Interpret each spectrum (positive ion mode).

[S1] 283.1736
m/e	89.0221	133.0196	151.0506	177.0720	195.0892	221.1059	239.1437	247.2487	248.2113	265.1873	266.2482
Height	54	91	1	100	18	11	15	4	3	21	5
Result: Tentative composition C12H27O7+. A better scan would help confirm this. Much of the strong signal is not assigned to this ion. RT = 3.2 min

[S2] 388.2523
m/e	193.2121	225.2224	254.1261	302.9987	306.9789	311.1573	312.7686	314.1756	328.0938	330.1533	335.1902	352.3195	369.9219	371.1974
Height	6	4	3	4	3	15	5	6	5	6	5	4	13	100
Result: The ion is C16H38NO9+. A better scan would help confirm this. Much of the strong signal is not assigned to this ion. RT = 4.0 min

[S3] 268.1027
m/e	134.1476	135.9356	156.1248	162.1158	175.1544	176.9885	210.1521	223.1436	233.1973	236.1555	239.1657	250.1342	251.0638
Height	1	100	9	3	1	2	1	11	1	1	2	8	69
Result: The ion is C10H14N5O4+. A better scan would help confirm this. Much of the strong signal is not assigned to this ion. RT = 3.9 min

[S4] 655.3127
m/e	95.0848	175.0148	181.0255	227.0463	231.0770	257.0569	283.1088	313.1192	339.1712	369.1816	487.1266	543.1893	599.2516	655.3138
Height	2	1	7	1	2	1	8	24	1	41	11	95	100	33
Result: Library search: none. Ranked ion formulas (unconfirmed): C40H44N2NaO5+, score 0.21. Precursor loses C4H8 to 599.2516. RT = 3.0 min

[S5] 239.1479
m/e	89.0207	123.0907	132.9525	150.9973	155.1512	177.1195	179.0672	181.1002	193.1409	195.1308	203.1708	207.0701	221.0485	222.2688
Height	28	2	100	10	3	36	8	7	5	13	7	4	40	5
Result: The ion is C10H23O6+. A better scan would help confirm this. Much of the strong signal is not assigned to this ion. RT = 4.1 min

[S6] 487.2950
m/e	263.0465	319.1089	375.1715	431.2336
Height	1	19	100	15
label	-	C17H20O4P+	C21H28O4P+	C25H36O4P+ loss of C4H8
Result: Tentatively CC(C)(C)c1cc2c(c(C(C)(C)C)c1)OP(=O)(O)Oc1c(cc(C(C)(C)C)cc1C(C)(C)C)C2 (C29H43O4P, [M+H]+). Likely class: Organic phosphoric acids and derivatives. Estimated probability 0.54. RT = 2.8 min.
Possible structures for C29H43O4P [M+H]+ (probability): CC(C)(C)c1cc2c(c(C(C)(C)C)c1)OP(=O)(O)Oc1c(cc(C(C)(C)C)cc1C(C)(C)C)C2, p=54% | CC(C)(C)c1ccc2c(C(C)(C)C)c1Cc1c(C(C)(C)C)ccc(c1C(C)(C)C)OP(=O)(O)O2, p=4% | COP1(=O)Oc2c(cc(C(C)(C)C)cc2C(C)(C)C)-c2cc(C(C)(C)C)cc(C(C)(C)C)c2O1, p=4% | CC(C)(C)c1cc2c(c(C(C)(C)C)c1)Cc1c(cc(C(C)(C)C)cc1C(C)(C)C)OP(=O)(O)O2, p=4% | none of these, p=34%

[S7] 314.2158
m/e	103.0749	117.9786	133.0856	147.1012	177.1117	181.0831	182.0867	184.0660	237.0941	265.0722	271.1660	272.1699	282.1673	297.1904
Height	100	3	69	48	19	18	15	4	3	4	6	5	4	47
label	C5H11O2+	-	C6H13O3+	C7H15O3+	-	-	-	-	-	-	-	-	-	C13H29O7+ loss of NH3
Result: Tentatively hexaethylene glycol monomethyl ether, COCCOCCOCCOCCOCCOCCO (C13H28O7, [M+NH4]+). Estimated probability 0.67. RT = 3.9 min.
Possible structures for C13H28O7 [M+NH4]+ (probability): hexaethylene glycol monomethyl ether, COCCOCCOCCOCCOCCOCCO, p=67% | none of these, p=33%

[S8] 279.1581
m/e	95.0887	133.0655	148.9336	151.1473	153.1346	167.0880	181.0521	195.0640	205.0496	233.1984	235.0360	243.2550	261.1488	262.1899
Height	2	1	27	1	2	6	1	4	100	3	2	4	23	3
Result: The ion is C16H23O4+. A better scan would help confirm this. Much of the strong signal is not assigned to this ion. RT = 3.6 min

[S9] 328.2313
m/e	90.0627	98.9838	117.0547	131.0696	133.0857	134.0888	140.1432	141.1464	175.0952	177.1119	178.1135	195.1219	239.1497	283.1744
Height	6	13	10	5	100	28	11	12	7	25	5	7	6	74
label	-	-	C5H9O3+	C6H11O3+	C6H13O3+	-	-	-	C8H15O4+	C8H17O4+	-	C8H19O5+	-	C12H27O7+ loss of C2H7N
Result: Likely formula C14H30O7 ([M+NH4]+, ion C14H34NO7+). Likely class: Organooxygen compounds. Estimated probability 0.79. RT = 3.2 min.
Possible structures for C14H30O7 [M+NH4]+ (probability): CCOCCOCCOCCOCCOCCOCCO, p=47% | none of these, p=53%

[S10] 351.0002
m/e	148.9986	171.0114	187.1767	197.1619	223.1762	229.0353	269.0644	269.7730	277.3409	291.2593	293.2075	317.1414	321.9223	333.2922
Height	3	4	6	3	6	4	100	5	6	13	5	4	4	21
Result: Reads as salt cluster ion (C8H12O8Na5+). A better scan would help confirm this. Estimated probability 0.77. RT = 3.3 min

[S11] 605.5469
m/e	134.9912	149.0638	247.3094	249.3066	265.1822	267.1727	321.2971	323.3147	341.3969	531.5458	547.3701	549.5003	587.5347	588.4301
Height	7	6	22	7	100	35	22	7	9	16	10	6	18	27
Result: The ion is C39H73O4+. A better scan would help confirm this. RT = 2.9 min

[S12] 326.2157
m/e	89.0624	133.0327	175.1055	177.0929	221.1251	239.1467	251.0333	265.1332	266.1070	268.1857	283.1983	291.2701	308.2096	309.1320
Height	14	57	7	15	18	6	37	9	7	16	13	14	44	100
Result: The ion is C14H32NO7+. A better scan would help confirm this. Much of the strong signal is not assigned to this ion. RT = 4.1 min

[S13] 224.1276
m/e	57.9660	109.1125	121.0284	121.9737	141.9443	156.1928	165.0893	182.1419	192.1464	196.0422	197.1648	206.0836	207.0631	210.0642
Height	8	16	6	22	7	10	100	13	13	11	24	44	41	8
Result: Tentative composition C12H18NO3+. A better scan would help confirm this. Much of the strong signal is not assigned to this ion. RT = 3.6 min

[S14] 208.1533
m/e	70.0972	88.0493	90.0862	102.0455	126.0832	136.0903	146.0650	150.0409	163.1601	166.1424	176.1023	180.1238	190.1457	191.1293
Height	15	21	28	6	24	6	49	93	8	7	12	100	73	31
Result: Tentative composition C9H22NO4+. A better scan would help confirm this. Much of the strong signal is not assigned to this ion. RT = 3.1 min

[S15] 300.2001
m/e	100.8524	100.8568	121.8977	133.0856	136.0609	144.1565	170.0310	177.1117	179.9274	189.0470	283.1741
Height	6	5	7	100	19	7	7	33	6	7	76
label	-	-	-	C6H13O3+ from *CCOCCOCCO	-	-	-	-	-	-	C12H27O7+ loss of NH3
Result: [M+NH4]+ of C12H26O7: Hexaethylene glycol, OCCOCCOCCOCCOCCOCCO. Likely class: Organooxygen compounds. A better scan would help confirm this. Estimated probability 0.90. RT = 3.0 min.
Possible structures for C12H26O7 [M+NH4]+ (probability): Hexaethylene glycol, OCCOCCOCCOCCOCCOCCO, p=90% | none of these, p=10%

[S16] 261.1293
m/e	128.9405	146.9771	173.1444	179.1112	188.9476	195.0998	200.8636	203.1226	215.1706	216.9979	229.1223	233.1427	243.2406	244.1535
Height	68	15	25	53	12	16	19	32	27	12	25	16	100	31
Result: Tentative composition C10H22NaO6+. This ion alone may not settle the call. Much of the strong signal is not assigned to this ion. RT = 3.3 min

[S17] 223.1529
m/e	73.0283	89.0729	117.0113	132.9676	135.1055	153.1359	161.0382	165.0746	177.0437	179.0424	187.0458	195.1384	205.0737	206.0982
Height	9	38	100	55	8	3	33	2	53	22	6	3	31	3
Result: The ion is C10H23O5+. A better scan would help confirm this. Much of the strong signal is not assigned to this ion. RT = 3.9 min

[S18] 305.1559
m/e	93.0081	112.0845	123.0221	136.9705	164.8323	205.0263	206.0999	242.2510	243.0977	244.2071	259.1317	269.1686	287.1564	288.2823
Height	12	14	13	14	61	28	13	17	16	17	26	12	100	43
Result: Tentative composition C12H26NaO7+. This ion alone may not settle the call. Much of the strong signal is not assigned to this ion. RT = 3.4 min

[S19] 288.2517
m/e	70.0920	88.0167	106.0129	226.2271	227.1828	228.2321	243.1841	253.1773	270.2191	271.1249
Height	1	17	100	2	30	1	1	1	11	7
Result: Tentative composition C16H34NO3+. A better scan would help confirm this. Much of the strong signal is not assigned to this ion. RT = 3.1 min

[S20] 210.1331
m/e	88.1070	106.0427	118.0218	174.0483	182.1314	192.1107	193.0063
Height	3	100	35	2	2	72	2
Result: Tentative composition C8H20NO5+. A better scan would help confirm this. Much of the strong signal is not assigned to this ion. RT = 3.4 min

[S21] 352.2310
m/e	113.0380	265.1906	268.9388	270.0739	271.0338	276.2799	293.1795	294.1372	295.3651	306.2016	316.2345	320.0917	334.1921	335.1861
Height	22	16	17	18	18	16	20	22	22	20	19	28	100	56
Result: The ion is C16H34NO7+. A better scan would help confirm this. Much of the strong signal is not assigned to this ion. RT = 3.2 min

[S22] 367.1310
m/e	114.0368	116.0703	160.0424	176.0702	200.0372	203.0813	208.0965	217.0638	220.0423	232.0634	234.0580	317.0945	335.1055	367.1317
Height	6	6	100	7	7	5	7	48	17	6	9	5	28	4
label	C5H8NS+	C5H10NO2+	C6H10NO2S+ from *C1NC(C(=O)O)C(C)(C)S1	C10H10NO2+	C8H10NO3S+	C11H11N2O2+	C11H14NO3+ from *C(NC(=O)Cc1ccccc1)C(=O)OC	-	C11H10NO2S+	C9H14NO4S+ from *C(C(=O)OC)C1NC(C(=O)O)C(C)(C)S1	C12H12NO2S+	C16H17N2O3S+ loss of CH6O2	C16H19N2O4S+ loss of CH4O	precursor
Result: Likely COC(=O)C(NC(=O)Cc1ccccc1)C1NC(C(=O)O)C(C)(C)S1 (C17H22N2O5S, [M+H]+). Likely class: Carboxylic acids and derivatives. Estimated probability 0.72. RT = 3.7 min.
Possible structures for C17H22N2O5S [M+H]+ (probability): COC(=O)C(NC(=O)Cc1ccccc1)C1NC(C(=O)O)C(C)(C)S1, p=72% | none of these, p=28%

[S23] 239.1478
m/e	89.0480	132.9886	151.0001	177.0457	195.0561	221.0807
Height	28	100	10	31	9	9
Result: The ion is C10H23O6+. A better scan would help confirm this. Much of the strong signal is not assigned to this ion. RT = 2.9 min

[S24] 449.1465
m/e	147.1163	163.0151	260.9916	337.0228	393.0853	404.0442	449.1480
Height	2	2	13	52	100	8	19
label	-	-	C5H11O8P2+	C11H15O8P2+	C15H23O8P2+ loss of C4H8	-	precursor
Result: Tentative composition C19H31O8P2+. A better scan would help confirm this. Estimated probability 0.67. RT = 2.9 min.
Possible structures for C19H30O8P2 [M+H]+ (probability): CC(C)(C)c1ccc(OP2(=O)OCC3(COP(=O)(O)OC3)CO2)c(C(C)(C)C)c1, p=32% | none of these, p=68%

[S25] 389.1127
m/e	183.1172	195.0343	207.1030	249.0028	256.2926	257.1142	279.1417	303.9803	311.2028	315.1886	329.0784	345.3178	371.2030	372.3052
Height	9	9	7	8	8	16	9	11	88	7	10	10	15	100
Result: Tentative composition C17H22N2NaO5S+. This ion alone may not settle the call. Much of the strong signal is not assigned to this ion. RT = 4.0 min

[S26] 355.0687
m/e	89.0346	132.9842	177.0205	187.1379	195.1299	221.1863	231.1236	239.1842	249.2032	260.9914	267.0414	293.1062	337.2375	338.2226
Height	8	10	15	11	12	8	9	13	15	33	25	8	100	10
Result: Likely siloxane background ion. A better scan would help confirm this. Estimated probability 0.93. RT = 3.8 min

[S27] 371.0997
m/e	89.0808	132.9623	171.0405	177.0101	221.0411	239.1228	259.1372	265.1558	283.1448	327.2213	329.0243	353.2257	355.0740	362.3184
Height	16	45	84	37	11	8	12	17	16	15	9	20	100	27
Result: Likely siloxane background ion. A better scan would help confirm this. Estimated probability 0.93. RT = 3.7 min

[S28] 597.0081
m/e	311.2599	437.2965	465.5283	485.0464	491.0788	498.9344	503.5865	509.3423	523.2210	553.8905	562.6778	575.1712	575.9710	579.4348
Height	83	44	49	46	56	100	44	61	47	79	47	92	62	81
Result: Reads as salt cluster ion (C14H21O14Na8+). A better scan would help confirm this. Estimated probability 0.92. RT = 3.3 min

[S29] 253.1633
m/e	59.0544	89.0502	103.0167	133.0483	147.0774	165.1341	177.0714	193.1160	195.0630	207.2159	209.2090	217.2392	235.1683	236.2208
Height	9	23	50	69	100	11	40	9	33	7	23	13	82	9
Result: The ion is C11H25O6+. A better scan would help confirm this. Much of the strong signal is not assigned to this ion. RT = 3.9 min

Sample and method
Source: Homo sapiens
Mass spectrometer: LTQ Orbitrap Velos
Run details: material: Calu-3 2B4 cells; method: lipidomics, positive mode; treatment: MERS-CoV expressing RFP infection; time: 7 hours
Dataset: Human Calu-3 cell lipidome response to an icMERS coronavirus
